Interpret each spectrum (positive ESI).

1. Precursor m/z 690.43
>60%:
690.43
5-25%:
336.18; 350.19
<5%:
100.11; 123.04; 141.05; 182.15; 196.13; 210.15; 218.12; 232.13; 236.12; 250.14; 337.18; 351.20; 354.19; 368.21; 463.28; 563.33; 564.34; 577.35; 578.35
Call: Likely formula C35H61N3O9 ([M+Na]+, ion C35H61N3NaO9+). Likely class: Peptidomimetics. RT = 4.5 min.
Chance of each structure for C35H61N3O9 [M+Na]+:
- 0.33 Enniatin A1, CCC(C)C1C(=O)OC(C(C)C)C(=O)N(C)C(C(C)CC)C(=O)OC(C(C)C)C(=O)N(C)C(C(C)C)C(=O)OC(C(C)C)C(=O)N1C
- 0.08 CCC(C)C1OC(=O)C(C(C)C)N(C)C(=O)C(C(C)C)OC(=O)C(CC(C)C)N(C)C(=O)C(C(C)C)OC(=O)C(C(C)C)N(C)C1=O
- 0.06 CCC(C)C1C(=O)OC(C(C)C)C(=O)N(C)C(CC(C)C)C(=O)OC(C(C)C)C(=O)N(C)C(C(C)C)C(=O)OC(C(C)C)C(=O)N1C
- 0.05 Enniatin E, CCC(C)C1C(=O)OC(C(C)C)C(=O)N(C)C(C(C)C)C(=O)OC(C(C)C)C(=O)N(C)C(CC(C)C)C(=O)OC(C(C)C)C(=O)N1C
- 0.48 none of these

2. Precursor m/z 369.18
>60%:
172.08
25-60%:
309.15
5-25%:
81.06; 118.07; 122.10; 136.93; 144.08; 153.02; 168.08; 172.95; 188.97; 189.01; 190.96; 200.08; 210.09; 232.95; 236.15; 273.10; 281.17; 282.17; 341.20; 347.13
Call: Ion formula probably C21H25N2O4+. RT = 3.5 min

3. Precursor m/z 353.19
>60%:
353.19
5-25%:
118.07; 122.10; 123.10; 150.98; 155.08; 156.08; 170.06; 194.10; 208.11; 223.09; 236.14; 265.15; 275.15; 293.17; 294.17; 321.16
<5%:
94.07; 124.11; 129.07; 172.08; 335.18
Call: Ion formula probably C21H25N2O3+. RT = 3.8 min

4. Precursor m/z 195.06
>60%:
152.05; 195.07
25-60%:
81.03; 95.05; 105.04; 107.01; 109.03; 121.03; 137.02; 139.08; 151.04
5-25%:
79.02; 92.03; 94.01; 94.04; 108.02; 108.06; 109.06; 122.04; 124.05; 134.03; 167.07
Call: Tentatively 3,4,5-Trimethoxybenzoic acid, COc1cc(C(=O)O)cc(OC)c1OC (C10H12O5, [M+H-H2O]+). RT = 2.8 min.
Chance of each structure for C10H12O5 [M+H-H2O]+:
- 0.66 3,4,5-Trimethoxybenzoic acid, COc1cc(C(=O)O)cc(OC)c1OC
- 0.04 2,4,5-trimethoxybenzoic acid, COc1cc(OC)c(C(=O)O)cc1OC
- 0.30 none of these

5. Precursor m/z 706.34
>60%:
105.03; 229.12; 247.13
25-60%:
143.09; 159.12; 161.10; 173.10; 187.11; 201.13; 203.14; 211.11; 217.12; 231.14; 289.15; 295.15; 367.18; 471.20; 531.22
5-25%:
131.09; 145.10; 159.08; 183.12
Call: Ion formula probably C36H52NO13+. RT = 4.4 min

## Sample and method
MS platform: Maxis II HD Bruker q-TOF
Run details: run type: standard
Title: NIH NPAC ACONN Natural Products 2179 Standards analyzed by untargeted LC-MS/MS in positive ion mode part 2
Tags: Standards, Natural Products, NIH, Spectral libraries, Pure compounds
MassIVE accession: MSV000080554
